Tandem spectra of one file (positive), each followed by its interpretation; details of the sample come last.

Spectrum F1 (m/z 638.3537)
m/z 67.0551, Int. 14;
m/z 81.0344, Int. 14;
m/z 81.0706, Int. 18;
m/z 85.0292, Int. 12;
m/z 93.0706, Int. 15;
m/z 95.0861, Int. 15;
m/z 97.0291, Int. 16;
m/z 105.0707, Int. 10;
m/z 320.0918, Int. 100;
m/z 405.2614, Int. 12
Small ions: 97.0291 C5H5O2+, 95.0861 C7H11+, 93.0706 C7H9+, 81.0706 C6H9+. No confident formula. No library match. CE 27.5.

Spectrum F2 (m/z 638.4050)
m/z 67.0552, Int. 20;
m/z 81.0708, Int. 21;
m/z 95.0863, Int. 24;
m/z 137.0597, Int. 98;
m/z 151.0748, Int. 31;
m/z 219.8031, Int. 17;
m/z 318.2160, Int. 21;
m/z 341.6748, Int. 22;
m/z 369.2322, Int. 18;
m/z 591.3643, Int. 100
Ion formula probably C38H56NO7+. (p = 0.51). CE 27.5.
Assigned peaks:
67.0552: C5H7+
81.0708: C6H9+
95.0863: C7H11+
137.0597: C8H9O2+
151.0748: C9H11O2+

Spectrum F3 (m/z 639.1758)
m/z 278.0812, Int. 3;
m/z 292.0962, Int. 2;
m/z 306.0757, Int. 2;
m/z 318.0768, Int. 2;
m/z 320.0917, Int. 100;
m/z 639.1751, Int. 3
The ion at 320.0917 would be the monomer if this is a proton-bound dimer. Candidate ion formulas, none certain: C38H27N2O8+, score 0.24. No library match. CE 27.5.

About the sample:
Source given for the study: Coptis chinensis
Mass spectrometer: Q Exactive
Dataset: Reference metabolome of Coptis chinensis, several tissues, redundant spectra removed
